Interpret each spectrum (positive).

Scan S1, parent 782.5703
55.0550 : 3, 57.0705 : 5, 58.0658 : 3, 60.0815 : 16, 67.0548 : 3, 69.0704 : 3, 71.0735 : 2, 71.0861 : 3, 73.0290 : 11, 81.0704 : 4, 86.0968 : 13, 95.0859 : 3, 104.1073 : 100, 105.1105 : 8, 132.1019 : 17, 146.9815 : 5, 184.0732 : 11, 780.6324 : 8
Ion formula probably C42H82NNaO8P+. This scan alone may not settle the call. Estimated probability 0.75. It comes off at 4.4 min.
Annotated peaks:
- 57.0705 = C4H9+
- 60.0815 = C3H10N+
- 73.0290 = C3H5O2+
- 81.0704 = C6H9+
- 86.0968 = C5H12N+
- 104.1073 = C5H14NO+
- 132.1019 = C6H14NO2+
- 146.9815 = C2H5NaO4P+

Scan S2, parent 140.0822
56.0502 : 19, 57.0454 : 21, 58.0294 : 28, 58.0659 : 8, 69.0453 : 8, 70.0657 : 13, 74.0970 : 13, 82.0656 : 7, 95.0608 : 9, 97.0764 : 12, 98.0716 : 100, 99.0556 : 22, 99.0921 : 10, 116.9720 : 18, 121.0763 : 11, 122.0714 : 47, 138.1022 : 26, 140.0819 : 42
C6H10N3O+; most likely C6H9N3O as [M+H]+. No structure assigned. Estimated probability 0.86. It comes off at 4.7 min.
Annotated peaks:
- 56.0502 = C3H6N+ loss of C3H4N2O
- 57.0454 = C2H5N2+ loss of C4H5NO
- 58.0294 = C2H4NO+ loss of C4H6N2
- 58.0659 = C3H8N+ loss of C3H2N2O
- 69.0453 = C3H5N2+ loss of C3H5NO
- 70.0657 = C4H8N+ loss of C2H2N2O
- 82.0656 = C5H8N+ loss of CH2N2O
- 95.0608 = C5H7N2+ loss of CH3NO
- 97.0764 = C5H9N2+ loss of HNCO
- 98.0716 = C4H8N3+ loss of C2H2O
- 99.0556 = C4H7N2O+ loss of C2H3N
- 122.0714 = C6H8N3+ loss of H2O
- 140.0819 = C6H10N3O+ precursor

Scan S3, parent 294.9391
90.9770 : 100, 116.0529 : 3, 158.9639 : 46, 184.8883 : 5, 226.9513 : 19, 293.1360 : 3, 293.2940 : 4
Reads as inorganic or metal-containing ion. Estimated probability 0.80. It comes off at 4.5 min.

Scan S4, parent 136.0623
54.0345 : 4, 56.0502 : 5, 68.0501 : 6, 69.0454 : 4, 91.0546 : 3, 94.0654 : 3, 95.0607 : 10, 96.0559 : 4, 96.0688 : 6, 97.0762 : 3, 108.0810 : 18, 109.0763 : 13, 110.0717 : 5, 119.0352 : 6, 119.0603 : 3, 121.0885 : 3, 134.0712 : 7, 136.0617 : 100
The ion is C5H6N5+. It comes off at 4.0 min.

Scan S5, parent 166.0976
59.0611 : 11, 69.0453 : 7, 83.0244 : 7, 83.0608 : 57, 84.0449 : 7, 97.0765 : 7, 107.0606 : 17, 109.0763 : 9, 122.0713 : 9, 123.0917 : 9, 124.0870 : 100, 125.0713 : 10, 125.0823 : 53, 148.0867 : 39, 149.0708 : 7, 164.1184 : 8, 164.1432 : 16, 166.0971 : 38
C8H12N3O+; most likely C8H11N3O as [M+H]+. No structure assigned. Estimated probability 0.85. It comes off at 4.2 min.
Chance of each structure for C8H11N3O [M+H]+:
- 0.09 N-(2,5-dimethylpyrimidin-4-yl)acetamide, CC(=O)Nc1nc(C)ncc1C (in silico)
- 0.04 CC(=O)Nc1cnc(C)nc1C (in silico)
- 0.04 CC(=O)Nc1nc(C)cnc1C (in silico)
- 0.83 not listed
Annotated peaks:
- 59.0611 = C2H7N2+
- 69.0453 = C3H5N2+ loss of C5H7NO
- 83.0244 = C3H3N2O+ loss of C5H9N
- 83.0608 = C4H7N2+ loss of C4H5NO
- 84.0449 = C4H6NO+ loss of C4H6N2
- 97.0765 = C5H9N2+ loss of C3H3NO
- 107.0606 = C6H7N2+ loss of C2H5NO
- 109.0763 = C6H9N2+ loss of C2H3NO
- 122.0713 = C6H8N3+ loss of C2H4O
- 123.0917 = C7H11N2+ loss of HNCO
- 124.0870 = C6H10N3+ loss of C2H2O
- 125.0713 = C6H9N2O+ loss of C2H3N
- 148.0867 = C8H10N3+ loss of H2O
- 149.0708 = C8H9N2O+ loss of NH3
- 166.0971 = C8H12N3O+ precursor

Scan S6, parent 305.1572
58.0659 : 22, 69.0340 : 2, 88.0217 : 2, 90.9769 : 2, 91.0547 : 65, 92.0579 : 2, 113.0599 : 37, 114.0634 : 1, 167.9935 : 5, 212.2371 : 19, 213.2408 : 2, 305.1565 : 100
Fragments with one fitting formula: 113.0599 C6H9O2+, 91.0547 C7H7+, 58.0659 C3H8N+. Possible markers: 91.0547 (benzyl or tropylium). No confident formula. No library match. It comes off at 4.7 min.

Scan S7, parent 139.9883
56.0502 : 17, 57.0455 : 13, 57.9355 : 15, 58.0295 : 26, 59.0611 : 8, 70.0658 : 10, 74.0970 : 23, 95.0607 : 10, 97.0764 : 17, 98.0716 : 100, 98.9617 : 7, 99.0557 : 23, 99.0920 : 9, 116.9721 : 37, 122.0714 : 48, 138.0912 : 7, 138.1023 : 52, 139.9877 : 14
No confident formula. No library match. It comes off at 4.1 min.

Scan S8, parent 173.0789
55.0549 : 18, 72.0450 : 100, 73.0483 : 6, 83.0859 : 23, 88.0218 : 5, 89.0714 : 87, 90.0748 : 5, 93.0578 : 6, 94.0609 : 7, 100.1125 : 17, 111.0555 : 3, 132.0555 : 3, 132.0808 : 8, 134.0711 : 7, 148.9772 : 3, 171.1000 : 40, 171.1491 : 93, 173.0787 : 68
Fragments with one fitting formula: 134.0711 C7H8N3+. No confident formula. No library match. It comes off at 4.5 min.

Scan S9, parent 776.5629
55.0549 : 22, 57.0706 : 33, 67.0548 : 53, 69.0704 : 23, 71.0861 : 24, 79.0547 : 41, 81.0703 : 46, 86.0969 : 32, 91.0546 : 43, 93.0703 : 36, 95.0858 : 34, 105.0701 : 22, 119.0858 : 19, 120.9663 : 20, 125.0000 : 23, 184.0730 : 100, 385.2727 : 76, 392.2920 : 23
Ion formula probably C45H79NO7P+. Likely class: Glycerophospholipids. Estimated probability 0.85. It comes off at 4.1 min.
Annotated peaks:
- 55.0549 = C4H7+
- 57.0706 = C4H9+
- 67.0548 = C5H7+
- 69.0704 = C5H9+
- 71.0861 = C5H11+
- 79.0547 = C6H7+
- 81.0703 = C6H9+
- 86.0969 = C5H12N+
- 91.0546 = C7H7+
- 93.0703 = C7H9+
- 95.0858 = C7H11+
- 105.0701 = C8H9+
- 119.0858 = C9H11+
- 125.0000 = C2H6O4P+
- 184.0730 = C5H15NO4P+
- 385.2727 = C18H42O6P+
- 392.2920 = C20H43NO4P+

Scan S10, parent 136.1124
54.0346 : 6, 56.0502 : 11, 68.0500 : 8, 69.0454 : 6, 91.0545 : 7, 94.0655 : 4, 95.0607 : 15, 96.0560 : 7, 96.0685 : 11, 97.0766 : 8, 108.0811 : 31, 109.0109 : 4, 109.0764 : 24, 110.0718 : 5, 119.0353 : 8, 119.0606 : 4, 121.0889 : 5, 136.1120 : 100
Ion formula probably C9H14N+. It comes off at 4.2 min.

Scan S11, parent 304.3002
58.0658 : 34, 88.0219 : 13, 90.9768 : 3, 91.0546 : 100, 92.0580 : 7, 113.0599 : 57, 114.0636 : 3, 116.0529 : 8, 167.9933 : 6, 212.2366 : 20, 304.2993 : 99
[M]+ of C21H38N: Benzododecinium, CCCCCCCCCCCC[N+](C)(C)Cc1ccccc1, or an isomer much like it. Likely class: Benzene and substituted derivatives. This scan alone may not settle the call. Estimated probability 0.90. It comes off at 4.6 min.
Chance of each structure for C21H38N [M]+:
- 0.90 Benzododecinium, CCCCCCCCCCCC[N+](C)(C)Cc1ccccc1
- 0.10 not listed
Annotated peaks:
- 58.0658 = C3H8N+
- 91.0546 = C7H7+
- 304.2993 = C21H38N+ precursor

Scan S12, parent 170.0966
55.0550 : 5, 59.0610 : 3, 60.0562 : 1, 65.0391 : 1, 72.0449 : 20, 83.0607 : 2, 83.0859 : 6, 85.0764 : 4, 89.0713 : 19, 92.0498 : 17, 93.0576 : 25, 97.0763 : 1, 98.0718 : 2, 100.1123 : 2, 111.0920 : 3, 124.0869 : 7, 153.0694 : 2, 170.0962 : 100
The ion is C12H12N+. It comes off at 4.0 min.

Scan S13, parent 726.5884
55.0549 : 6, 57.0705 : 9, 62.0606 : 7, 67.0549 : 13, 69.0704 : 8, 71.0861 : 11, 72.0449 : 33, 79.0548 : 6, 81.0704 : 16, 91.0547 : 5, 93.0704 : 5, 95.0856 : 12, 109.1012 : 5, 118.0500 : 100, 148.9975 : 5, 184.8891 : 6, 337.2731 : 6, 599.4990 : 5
Tentatively the lipid HexCer 36:2;O2 (C42H79NO8, [M+H]+). This spectrum alone may not be enough to confirm it. Estimated probability 0.57. It comes off at 4.3 min.
Annotated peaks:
- 55.0549 = C4H7+
- 57.0705 = C4H9+
- 62.0606 = C2H8NO+
- 67.0549 = C5H7+
- 69.0704 = C5H9+
- 71.0861 = C5H11+
- 72.0449 = C3H6NO+
- 79.0548 = C6H7+
- 81.0704 = C6H9+
- 91.0547 = C7H7+
- 93.0704 = C7H9+
- 95.0856 = C7H11+
- 109.1012 = C8H13+
- 118.0500 = C4H8NO3+
- 337.2731 = C21H37O3+

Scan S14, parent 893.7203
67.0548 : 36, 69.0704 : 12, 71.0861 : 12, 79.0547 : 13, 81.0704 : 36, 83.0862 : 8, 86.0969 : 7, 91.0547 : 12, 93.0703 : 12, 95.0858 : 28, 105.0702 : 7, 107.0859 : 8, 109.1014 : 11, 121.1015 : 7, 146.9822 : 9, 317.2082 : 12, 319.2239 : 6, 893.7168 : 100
Fragments with one fitting formula: 121.1015 C9H13+, 109.1014 C8H13+, 107.0859 C8H11+, 105.0702 C8H9+, 95.0858 C7H11+, 93.0703 C7H9+, 91.0547 C7H7+, 86.0969 C5H12N+, 83.0862 C6H11+, 81.0704 C6H9+, 79.0547 C6H7+, 71.0861 C5H11+, 69.0704 C5H9+, 67.0548 C5H7+. Possible markers: 91.0547 (benzyl or tropylium). No confident formula. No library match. It comes off at 4.4 min.

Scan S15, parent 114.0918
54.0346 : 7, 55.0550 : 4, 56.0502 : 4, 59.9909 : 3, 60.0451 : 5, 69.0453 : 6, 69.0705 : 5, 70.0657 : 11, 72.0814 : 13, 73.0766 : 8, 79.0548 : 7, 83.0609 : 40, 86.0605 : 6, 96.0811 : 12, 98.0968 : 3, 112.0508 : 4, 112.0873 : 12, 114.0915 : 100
C6H12NO+; most likely C6H11NO as [M+H]+. No structure assigned. Estimated probability 0.74. It comes off at 4.5 min.
Chance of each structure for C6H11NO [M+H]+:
- 0.07 Caprolactam, OC1=NCCCCC1
- 0.04 3-iminohexan-2-one, CCCC(=N)C(C)=O
- 0.89 not listed
Annotated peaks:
- 54.0346 = C3H4N+ loss of C3H8O
- 55.0550 = C4H7+ loss of C2H5NO
- 56.0502 = C3H6N+ loss of C3H6O
- 60.0451 = C2H6NO+ loss of C4H6
- 69.0705 = C5H9+ loss of CH3NO
- 70.0657 = C4H8N+ loss of C2H4O
- 72.0814 = C4H10N+ loss of C2H2O
- 79.0548 = C6H7+ loss of H2O + NH3
- 86.0605 = C4H8NO+ loss of C2H4
- 96.0811 = C6H10N+ loss of H2O
- 114.0915 = C6H12NO+ precursor

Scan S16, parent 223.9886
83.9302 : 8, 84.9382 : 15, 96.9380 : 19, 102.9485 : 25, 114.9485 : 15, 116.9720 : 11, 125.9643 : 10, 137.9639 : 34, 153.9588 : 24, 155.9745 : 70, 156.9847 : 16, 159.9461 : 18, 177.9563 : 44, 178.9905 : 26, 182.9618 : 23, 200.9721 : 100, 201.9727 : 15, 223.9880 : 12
Reads as inorganic or metal-containing ion. Estimated probability 0.80. It comes off at 4.2 min.

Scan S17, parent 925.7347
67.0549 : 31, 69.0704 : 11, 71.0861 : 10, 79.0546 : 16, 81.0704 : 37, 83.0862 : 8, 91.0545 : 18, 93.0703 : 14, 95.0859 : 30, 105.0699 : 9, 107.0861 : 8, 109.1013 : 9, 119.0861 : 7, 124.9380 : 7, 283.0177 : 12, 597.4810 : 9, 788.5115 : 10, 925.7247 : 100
Fragments with one fitting formula: 119.0861 C9H11+, 109.1013 C8H13+, 107.0861 C8H11+, 105.0699 C8H9+, 95.0859 C7H11+, 93.0703 C7H9+, 91.0545 C7H7+, 83.0862 C6H11+, 81.0704 C6H9+, 79.0546 C6H7+, 71.0861 C5H11+, 69.0704 C5H9+, 67.0549 C5H7+. Possible markers: 91.0545 (benzyl or tropylium). No confident formula. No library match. It comes off at 4.1 min.

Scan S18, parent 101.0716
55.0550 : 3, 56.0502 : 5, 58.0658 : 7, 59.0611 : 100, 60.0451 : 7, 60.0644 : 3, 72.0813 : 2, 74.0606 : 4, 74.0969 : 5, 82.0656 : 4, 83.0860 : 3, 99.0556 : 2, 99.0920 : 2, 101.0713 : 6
C4H9N2O+; most likely C4H8N2O as [M+H]+. No structure assigned. Estimated probability 0.80. It comes off at 4.3 min.
Annotated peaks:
- 56.0502 = C3H6N+ loss of CH3NO
- 58.0658 = C3H8N+ loss of HNCO
- 59.0611 = C2H7N2+ loss of C2H2O
- 60.0451 = C2H6NO+ loss of C2H3N
- 101.0713 = C4H9N2O+ precursor

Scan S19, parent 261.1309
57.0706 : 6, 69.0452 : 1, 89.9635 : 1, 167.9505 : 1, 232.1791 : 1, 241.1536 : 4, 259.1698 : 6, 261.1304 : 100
Fragments with one fitting formula: 69.0452 C3H5N2+, 57.0706 C4H9+. No confident formula. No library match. It comes off at 4.6 min.

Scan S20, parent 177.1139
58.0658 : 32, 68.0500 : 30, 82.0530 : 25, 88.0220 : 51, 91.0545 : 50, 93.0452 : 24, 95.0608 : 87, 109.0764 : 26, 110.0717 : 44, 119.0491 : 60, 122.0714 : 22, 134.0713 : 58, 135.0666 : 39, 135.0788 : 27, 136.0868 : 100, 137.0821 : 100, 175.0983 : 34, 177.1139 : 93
Ion formula probably C9H13N4+. Estimated probability 0.69. It comes off at 4.6 min.
Annotated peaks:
- 58.0658 = C3H8N+
- 68.0500 = C4H6N+
- 91.0545 = C7H7+ loss of C2H6N4
- 93.0452 = C5H5N2+ loss of C4H8N2
- 95.0608 = C5H7N2+ loss of C4H6N2
- 109.0764 = C6H9N2+ loss of C3H4N2
- 110.0717 = C5H8N3+ loss of C4H5N
- 122.0714 = C6H8N3+ loss of C3H5N
- 134.0713 = C7H8N3+ loss of C2H5N
- 135.0666 = C6H7N4+ loss of C3H6
- 135.0788 = C7H9N3+•
- 136.0868 = C7H10N3+ loss of C2H3N
- 137.0821 = C6H9N4+ loss of C3H4
- 177.1139 = C9H13N4+ precursor

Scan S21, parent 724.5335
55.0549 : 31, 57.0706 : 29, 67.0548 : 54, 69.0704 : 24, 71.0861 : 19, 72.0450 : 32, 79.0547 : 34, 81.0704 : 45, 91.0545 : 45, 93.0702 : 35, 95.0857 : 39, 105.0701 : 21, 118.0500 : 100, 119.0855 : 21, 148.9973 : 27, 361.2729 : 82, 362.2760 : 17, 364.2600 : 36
Fragments with one fitting formula: 119.0855 C9H11+, 118.0500 C4H8NO3+, 105.0701 C8H9+, 95.0857 C7H11+, 93.0702 C7H9+, 91.0545 C7H7+, 81.0704 C6H9+, 79.0547 C6H7+, 72.0450 C3H6NO+, 71.0861 C5H11+, 69.0704 C5H9+, 67.0548 C5H7+, 57.0706 C4H9+, 55.0549 C4H7+. Possible markers: 91.0545 (benzyl or tropylium). Formula candidates: C41H74NO9+ (92% of fragment height); C39H75NNaO9+ (92% of fragment height). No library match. It comes off at 4.0 min.

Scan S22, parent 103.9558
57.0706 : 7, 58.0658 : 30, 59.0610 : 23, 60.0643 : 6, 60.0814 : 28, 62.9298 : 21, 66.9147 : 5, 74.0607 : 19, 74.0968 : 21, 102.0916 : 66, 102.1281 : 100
No confident formula. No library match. It comes off at 4.4 min.

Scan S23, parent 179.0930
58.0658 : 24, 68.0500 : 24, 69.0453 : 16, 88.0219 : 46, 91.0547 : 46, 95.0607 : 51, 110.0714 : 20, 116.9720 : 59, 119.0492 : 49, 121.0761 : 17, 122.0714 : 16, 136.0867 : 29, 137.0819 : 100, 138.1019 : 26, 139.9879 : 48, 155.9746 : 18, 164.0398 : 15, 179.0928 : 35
Ion formula probably C8H11N4O+. Estimated probability 0.59. It comes off at 4.0 min.
Annotated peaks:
- 58.0658 = C3H8N+
- 68.0500 = C4H6N+
- 69.0453 = C3H5N2+
- 95.0607 = C5H7N2+ loss of C3H4N2O
- 110.0714 = C5H8N3+ loss of C3H3NO
- 121.0761 = C7H9N2+ loss of CH2N2O
- 122.0714 = C6H8N3+ loss of C2H3NO
- 136.0867 = C7H10N3+ loss of HNCO
- 137.0819 = C6H9N4+ loss of C2H2O
- 179.0928 = C8H11N4O+ precursor

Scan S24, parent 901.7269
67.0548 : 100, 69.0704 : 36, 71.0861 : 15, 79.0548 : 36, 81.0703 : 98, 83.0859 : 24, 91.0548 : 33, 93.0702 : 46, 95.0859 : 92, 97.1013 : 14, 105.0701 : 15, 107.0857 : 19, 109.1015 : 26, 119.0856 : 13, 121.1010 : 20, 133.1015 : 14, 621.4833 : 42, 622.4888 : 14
Ion formula probably C57H98NaO6+. It comes off at 4.5 min.
Annotated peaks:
- 67.0548 = C5H7+
- 69.0704 = C5H9+
- 71.0861 = C5H11+
- 79.0548 = C6H7+
- 81.0703 = C6H9+
- 83.0859 = C6H11+
- 91.0548 = C7H7+
- 93.0702 = C7H9+
- 95.0859 = C7H11+
- 97.1013 = C7H13+
- 105.0701 = C8H9+
- 107.0857 = C8H11+
- 109.1015 = C8H13+
- 119.0856 = C9H11+
- 121.1010 = C9H13+
- 133.1015 = C10H13+

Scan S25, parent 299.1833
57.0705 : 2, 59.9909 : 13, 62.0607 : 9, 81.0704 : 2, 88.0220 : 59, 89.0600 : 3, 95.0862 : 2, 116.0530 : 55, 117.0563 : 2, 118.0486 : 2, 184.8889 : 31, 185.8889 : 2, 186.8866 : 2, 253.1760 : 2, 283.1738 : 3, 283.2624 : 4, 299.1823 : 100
Fragments with one fitting formula: 89.0600 C4H9O2+, 62.0607 C2H8NO+. No confident formula. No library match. It comes off at 4.1 min.

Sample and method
Mass spectrometer: Q Exactive Plus
Sample metadata: run type: blank; method: C8 reverse phase, positive mode ddMS2, Q Exactive Plus
Dataset: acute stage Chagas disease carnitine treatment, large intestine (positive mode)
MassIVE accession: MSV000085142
